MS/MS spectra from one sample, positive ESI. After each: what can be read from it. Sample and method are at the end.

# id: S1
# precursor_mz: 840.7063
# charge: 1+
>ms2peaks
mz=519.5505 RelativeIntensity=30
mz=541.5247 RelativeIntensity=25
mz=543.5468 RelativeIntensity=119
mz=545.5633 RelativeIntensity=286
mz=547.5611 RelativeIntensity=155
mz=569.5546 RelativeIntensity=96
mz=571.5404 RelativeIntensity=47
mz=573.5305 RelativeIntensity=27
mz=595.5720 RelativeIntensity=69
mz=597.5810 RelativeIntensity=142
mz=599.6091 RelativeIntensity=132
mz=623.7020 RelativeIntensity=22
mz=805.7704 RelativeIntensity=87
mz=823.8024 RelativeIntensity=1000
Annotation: Ion formula probably C53H94NO6+. A better scan would help confirm this. Much of the strong signal is not assigned to this ion. Elutes at 25.9 min.

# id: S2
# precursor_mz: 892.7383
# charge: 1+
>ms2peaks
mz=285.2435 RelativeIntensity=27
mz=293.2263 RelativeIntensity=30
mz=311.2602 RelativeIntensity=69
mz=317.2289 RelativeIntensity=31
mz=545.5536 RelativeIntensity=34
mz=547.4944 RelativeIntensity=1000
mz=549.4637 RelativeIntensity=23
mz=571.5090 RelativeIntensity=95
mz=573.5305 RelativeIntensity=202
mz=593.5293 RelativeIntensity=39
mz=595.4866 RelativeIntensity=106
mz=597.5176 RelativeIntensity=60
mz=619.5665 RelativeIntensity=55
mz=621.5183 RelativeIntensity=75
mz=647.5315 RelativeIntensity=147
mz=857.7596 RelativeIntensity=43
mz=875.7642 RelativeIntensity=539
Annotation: Ion formula probably C57H98NO6+. Elutes at 26.4 min.
Peaks:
619.5665 = C40H75O4+
571.5090 = C38H67O3+
547.4944 = C32H67O6+

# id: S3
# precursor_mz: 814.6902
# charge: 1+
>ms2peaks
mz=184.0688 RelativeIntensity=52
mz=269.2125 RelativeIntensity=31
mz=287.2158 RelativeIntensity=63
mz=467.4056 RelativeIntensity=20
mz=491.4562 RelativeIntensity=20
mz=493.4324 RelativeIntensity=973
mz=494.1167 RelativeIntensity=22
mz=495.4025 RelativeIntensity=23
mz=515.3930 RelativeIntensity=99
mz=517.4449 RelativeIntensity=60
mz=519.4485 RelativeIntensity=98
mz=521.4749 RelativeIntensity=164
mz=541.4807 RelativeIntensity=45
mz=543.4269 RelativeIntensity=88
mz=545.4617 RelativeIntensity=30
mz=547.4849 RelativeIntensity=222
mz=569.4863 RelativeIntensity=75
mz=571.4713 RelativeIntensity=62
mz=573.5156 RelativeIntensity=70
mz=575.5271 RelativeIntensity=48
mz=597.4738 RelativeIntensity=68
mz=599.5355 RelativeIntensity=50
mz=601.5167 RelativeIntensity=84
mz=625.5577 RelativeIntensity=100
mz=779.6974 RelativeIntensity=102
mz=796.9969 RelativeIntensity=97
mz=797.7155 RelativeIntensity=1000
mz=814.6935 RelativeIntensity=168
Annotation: Ion formula probably C51H92NO6+. Elutes at 26.0 min.

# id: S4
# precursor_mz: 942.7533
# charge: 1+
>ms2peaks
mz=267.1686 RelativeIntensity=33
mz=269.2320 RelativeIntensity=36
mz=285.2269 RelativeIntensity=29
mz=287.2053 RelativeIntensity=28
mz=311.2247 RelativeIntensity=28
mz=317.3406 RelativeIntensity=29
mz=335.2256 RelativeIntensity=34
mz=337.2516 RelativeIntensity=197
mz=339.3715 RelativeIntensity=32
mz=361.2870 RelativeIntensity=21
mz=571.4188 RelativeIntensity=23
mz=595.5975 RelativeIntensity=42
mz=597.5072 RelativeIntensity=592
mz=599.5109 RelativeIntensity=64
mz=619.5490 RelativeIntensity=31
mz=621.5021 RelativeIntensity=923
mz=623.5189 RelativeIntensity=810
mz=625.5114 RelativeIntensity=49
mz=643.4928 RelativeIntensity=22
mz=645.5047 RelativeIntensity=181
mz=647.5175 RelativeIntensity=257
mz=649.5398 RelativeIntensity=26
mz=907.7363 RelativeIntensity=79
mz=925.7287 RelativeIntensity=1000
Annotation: Ion formula probably C61H100NO6+. Elutes at 26.2 min.
Peaks:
925.7287 = C61H97O6+ (loss of NH3)
623.5189 = C45H67O+
621.5021 = C45H65O+
597.5072 = C36H69O6+
337.2516 = C24H33O+

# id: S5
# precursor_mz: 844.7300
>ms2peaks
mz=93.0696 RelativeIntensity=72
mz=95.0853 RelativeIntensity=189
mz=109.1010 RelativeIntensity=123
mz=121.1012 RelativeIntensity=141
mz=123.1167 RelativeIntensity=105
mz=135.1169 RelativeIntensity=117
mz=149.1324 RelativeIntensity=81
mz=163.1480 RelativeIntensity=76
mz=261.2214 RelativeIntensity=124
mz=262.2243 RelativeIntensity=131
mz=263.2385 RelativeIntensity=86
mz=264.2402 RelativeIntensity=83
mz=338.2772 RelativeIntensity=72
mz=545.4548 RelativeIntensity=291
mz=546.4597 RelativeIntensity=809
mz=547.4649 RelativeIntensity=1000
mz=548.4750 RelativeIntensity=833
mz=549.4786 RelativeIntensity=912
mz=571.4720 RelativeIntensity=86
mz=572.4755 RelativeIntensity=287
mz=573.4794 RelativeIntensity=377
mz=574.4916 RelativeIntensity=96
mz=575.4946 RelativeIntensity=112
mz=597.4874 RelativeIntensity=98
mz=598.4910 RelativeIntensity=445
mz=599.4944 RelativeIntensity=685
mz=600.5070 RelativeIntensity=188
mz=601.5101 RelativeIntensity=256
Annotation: Composition C53H96NO6+; not identified further. The selected precursor is its M+2 isotope peak. Elutes at 26.4 min.

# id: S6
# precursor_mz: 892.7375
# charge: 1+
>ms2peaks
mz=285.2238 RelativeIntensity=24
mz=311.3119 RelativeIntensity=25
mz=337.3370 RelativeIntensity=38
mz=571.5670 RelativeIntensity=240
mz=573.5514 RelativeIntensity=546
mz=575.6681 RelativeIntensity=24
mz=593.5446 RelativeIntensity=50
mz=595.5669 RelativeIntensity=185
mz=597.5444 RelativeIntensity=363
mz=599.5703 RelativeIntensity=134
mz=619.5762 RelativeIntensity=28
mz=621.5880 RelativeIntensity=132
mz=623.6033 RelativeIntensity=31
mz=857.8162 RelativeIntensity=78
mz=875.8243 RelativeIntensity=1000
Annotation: Ion formula probably C57H98NO6+. Elutes at 26.2 min.

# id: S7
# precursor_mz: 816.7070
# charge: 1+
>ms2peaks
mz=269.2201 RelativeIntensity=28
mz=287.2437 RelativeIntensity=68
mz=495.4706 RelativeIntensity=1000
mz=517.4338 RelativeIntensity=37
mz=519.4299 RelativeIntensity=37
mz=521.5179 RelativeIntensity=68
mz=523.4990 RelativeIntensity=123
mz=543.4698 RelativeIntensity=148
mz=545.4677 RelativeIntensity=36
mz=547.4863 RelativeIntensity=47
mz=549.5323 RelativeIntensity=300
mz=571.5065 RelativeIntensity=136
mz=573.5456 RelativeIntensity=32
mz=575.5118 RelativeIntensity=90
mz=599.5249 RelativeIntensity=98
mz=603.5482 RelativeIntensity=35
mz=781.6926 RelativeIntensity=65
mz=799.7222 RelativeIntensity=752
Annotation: Ion formula probably C51H94NO6+. Much of the strong signal is not assigned to this ion. Elutes at 26.6 min.

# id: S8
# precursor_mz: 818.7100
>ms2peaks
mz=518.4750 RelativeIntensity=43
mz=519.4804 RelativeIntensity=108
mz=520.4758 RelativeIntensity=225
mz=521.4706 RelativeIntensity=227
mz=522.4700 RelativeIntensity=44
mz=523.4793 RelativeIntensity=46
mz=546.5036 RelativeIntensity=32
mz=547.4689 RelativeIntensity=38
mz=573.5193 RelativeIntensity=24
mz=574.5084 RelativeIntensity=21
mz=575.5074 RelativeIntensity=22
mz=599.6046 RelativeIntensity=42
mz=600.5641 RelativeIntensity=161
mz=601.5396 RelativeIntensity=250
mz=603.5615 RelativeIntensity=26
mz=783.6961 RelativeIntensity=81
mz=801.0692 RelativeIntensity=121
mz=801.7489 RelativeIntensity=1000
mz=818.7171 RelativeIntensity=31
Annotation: Ion formula probably C51H94NO6+. The selected precursor is its M+2 isotope peak. Elutes at 26.2 min.

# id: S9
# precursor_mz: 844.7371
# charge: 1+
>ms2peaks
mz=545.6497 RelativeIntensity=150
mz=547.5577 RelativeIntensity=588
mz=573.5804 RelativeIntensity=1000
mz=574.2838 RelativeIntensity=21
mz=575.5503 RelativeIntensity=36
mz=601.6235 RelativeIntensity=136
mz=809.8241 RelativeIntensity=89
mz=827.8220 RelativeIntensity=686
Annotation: Composition C53H98NO6+; not identified further. A better scan would help confirm this. Elutes at 26.7 min.

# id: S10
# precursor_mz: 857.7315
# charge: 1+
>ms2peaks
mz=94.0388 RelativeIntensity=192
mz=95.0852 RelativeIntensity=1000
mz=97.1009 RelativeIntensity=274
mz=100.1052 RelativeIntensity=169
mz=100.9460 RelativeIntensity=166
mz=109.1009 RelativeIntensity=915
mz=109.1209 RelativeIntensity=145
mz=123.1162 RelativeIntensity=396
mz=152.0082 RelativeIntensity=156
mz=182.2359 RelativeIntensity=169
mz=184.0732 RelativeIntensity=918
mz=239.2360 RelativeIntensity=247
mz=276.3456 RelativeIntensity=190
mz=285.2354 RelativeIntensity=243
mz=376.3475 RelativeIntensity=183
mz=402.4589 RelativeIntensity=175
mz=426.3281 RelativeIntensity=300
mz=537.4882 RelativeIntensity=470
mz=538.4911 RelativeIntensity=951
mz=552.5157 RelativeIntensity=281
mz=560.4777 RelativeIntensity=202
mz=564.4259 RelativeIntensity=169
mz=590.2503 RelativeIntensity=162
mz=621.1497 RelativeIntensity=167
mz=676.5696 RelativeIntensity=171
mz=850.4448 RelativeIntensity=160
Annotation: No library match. Formula: undetermined. Low-mass fragments fit 123.1162 C9H15+, 109.1009 C8H13+, 97.1009 C7H13+, 95.0852 C7H11+. Elutes at 26.3 min.

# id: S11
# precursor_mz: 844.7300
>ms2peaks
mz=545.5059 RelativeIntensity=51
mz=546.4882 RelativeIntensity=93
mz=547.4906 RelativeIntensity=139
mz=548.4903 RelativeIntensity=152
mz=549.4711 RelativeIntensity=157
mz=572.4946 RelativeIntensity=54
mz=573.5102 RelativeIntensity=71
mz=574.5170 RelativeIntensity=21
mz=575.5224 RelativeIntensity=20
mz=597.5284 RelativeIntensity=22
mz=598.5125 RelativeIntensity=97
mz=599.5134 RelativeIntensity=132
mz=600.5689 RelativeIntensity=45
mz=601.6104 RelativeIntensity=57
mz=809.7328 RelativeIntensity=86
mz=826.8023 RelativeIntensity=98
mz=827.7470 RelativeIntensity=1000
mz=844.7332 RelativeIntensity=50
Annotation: Composition C53H96NO6+; not identified further. The selected precursor is its M+2 isotope peak. Elutes at 26.4 min.

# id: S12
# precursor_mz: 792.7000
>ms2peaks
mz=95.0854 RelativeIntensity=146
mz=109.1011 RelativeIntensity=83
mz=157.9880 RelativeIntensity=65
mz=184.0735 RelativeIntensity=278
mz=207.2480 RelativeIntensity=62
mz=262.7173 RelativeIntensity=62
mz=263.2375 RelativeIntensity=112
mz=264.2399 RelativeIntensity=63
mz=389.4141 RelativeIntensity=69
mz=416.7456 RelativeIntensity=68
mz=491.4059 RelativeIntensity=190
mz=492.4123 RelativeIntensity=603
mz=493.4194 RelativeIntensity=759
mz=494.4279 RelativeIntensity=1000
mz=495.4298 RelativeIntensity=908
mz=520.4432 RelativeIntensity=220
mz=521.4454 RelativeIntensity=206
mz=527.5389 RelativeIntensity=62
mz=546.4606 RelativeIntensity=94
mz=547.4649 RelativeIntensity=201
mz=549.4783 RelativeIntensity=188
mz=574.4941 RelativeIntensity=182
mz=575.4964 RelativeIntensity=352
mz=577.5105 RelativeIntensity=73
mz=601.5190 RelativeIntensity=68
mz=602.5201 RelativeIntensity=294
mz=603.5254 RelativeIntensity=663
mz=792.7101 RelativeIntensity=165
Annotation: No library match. Formula: undetermined. Low-mass fragments fit 109.1011 C8H13+, 95.0854 C7H11+. Elutes at 26.1 min.

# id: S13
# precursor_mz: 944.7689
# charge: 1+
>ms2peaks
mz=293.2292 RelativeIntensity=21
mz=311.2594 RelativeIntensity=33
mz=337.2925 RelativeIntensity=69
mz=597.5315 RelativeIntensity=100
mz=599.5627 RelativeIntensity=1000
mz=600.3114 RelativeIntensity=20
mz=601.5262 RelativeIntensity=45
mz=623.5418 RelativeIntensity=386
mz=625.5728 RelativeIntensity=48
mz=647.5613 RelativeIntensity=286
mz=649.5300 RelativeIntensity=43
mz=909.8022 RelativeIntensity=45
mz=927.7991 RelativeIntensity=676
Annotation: Ion formula probably C61H102NO6+. Elutes at 26.5 min.
Peaks:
647.5613 = C41H75O5+
625.5728 = C46H73+

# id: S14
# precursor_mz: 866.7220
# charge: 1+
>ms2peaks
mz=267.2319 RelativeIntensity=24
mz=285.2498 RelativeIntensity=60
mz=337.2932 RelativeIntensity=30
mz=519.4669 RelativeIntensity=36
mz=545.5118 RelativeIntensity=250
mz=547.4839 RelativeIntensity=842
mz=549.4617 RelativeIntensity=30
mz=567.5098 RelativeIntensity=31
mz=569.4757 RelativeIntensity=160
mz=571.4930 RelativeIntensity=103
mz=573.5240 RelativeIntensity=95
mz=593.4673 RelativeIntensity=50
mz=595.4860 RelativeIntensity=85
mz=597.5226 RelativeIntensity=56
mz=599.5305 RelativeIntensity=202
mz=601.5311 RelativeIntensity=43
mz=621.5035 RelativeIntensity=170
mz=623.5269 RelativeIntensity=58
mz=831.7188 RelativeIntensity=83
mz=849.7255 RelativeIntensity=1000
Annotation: Composition C55H96NO6+; not identified further. A better scan would help confirm this. Elutes at 26.2 min.

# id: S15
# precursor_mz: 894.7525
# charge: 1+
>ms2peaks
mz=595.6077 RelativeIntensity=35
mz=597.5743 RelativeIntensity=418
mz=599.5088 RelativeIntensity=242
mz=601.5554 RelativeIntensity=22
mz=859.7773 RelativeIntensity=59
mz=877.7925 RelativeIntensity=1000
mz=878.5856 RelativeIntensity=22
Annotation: Ion formula probably C57H100NO6+. A better scan would help confirm this. Much of the strong signal is not assigned to this ion. Elutes at 26.4 min.

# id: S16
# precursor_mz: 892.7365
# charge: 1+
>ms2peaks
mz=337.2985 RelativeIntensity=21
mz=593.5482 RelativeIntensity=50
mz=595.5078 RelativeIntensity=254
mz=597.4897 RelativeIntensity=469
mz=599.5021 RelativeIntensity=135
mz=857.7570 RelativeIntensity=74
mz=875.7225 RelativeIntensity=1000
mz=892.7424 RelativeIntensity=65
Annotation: Composition C57H98NO6+; not identified further. Elutes at 26.1 min.

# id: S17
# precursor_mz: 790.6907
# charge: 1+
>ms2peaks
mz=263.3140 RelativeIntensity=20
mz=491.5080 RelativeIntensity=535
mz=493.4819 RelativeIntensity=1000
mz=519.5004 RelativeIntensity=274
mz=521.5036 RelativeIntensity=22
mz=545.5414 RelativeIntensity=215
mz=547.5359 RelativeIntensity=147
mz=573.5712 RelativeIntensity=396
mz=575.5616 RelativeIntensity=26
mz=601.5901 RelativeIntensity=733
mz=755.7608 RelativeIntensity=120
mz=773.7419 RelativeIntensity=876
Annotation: Composition C49H92NO6+; not identified further. A better scan would help confirm this. Elutes at 26.1 min.

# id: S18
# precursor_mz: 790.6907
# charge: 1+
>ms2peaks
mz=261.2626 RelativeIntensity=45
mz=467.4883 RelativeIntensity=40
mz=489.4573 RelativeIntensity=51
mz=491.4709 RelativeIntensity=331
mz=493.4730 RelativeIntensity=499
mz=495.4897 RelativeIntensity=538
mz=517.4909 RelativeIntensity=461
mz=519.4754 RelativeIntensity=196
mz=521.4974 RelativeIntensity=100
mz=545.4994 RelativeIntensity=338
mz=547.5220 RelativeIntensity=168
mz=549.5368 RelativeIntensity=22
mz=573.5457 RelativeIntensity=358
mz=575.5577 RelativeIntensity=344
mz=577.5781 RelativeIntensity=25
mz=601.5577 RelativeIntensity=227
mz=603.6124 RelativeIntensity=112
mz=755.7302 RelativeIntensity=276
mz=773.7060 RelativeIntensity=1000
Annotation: Ion formula probably C49H92NO6+. Elutes at 26.3 min.

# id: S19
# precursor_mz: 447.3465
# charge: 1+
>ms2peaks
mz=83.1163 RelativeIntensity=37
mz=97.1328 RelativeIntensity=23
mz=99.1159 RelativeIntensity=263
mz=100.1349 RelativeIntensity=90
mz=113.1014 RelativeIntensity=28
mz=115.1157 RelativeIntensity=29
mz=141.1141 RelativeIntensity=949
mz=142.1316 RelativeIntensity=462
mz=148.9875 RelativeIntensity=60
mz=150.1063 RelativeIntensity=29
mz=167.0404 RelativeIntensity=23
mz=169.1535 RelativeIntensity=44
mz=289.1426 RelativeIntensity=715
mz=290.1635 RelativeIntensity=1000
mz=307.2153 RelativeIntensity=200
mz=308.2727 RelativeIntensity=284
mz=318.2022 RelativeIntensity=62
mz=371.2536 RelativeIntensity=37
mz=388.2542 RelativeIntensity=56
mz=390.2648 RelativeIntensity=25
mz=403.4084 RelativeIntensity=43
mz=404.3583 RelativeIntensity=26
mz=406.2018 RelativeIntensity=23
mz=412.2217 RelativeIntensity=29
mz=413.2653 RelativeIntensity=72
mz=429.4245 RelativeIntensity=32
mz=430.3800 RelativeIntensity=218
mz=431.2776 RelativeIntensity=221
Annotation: Ion formula probably C28H47O4+. A better scan would help confirm this. Much of the strong signal is not assigned to this ion. Elutes at 25.8 min.

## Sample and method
Sample origin: Homo sapiens
Acquired on: LTQ Velos ETD
This injection: material: blood plasma; clinical group: reference population, no known metabolic disease; method: LC-MS/MS lipidomics positive mode
Data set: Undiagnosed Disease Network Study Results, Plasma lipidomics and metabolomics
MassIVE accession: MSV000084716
